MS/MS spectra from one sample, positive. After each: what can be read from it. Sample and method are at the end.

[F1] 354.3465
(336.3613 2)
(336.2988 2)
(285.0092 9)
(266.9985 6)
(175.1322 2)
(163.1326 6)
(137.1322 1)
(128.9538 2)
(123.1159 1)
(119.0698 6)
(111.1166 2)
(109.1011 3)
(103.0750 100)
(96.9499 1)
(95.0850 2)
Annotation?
Low-mass fragments fit 119.0698 C5H11O3+. Elutes at 1643 s.

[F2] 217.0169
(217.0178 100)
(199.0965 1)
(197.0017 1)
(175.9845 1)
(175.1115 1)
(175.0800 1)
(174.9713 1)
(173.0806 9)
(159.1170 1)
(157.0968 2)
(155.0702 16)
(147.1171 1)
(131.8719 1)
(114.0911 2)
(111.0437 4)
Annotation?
Low-mass fragments fit 111.0437 C6H7O2+. Elutes at 1649 s.

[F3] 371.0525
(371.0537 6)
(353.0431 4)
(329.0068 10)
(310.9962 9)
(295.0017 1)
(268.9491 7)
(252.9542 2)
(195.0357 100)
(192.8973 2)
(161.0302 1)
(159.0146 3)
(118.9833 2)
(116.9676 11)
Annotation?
Reads as metal adduct ion. Elutes at 1658 s.

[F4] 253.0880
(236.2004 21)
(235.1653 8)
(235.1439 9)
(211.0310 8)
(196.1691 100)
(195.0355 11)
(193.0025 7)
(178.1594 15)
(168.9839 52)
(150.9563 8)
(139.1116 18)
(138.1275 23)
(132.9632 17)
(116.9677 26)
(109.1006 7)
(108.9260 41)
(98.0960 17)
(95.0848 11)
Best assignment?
Low-mass fragments fit 139.1116 C9H15O+, 109.1006 C8H13+, 95.0848 C7H11+. Elutes at 1659 s.

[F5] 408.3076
(273.2580 7) (C20H33+ loss of C4H9NO4)
(217.1957 9) (C16H25+ loss of C8H17NO4)
(203.1792 10) (C15H23+)
(191.1791 10) (C14H23+)
(177.1635 9) (C13H21+)
(163.1478 17) (C12H19+)
(149.1325 46) (C11H17+)
(137.1324 17) (C10H17+)
(136.0425 100)
(135.1167 29) (C10H15+)
(123.1166 34) (C9H15+)
(121.1010 33) (C9H13+)
(119.0160 11)
(109.1009 42) (C8H13+)
(107.0852 21) (C8H11+)
(97.1008 7) (C7H13+)
(95.0852 39) (C7H11+)
(93.0695 9) (C7H9+)
Best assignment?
Ion formula probably C24H42NO4+. A better scan would help confirm this. Elutes at 1675 s.

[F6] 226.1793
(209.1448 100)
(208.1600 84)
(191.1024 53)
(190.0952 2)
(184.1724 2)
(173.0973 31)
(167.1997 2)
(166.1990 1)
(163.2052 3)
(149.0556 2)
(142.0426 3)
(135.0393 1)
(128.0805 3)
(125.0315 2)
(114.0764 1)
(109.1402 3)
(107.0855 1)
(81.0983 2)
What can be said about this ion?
The ion is C13H24NO2+. A better scan would help confirm this. Some main peaks are unassigned, so the spectrum may be mixed. Elutes at 1678 s.

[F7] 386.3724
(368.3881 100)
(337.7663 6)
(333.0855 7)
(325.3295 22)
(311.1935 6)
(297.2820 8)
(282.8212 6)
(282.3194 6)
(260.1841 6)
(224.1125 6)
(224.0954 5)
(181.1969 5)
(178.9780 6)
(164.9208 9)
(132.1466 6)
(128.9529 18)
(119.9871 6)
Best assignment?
Ion formula probably C22H48N3O2+. A better scan would help confirm this. Elutes at 1684 s.

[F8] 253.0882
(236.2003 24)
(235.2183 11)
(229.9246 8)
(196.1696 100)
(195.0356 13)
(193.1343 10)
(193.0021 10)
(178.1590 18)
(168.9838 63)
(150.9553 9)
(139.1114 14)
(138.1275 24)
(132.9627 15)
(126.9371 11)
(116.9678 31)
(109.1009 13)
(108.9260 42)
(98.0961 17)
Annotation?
Low-mass fragments fit 139.1114 C9H15O+, 109.1009 C8H13+. Elutes at 1725 s.

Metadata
Source: Homo sapiens
Acquired on: LTQ Orbitrap Velos
This injection: time: 3 hours; method: lipidomics, positive mode; material: Calu-3 2B4 cells; treatment: MERS-CoV delta35 mutant infection
Study: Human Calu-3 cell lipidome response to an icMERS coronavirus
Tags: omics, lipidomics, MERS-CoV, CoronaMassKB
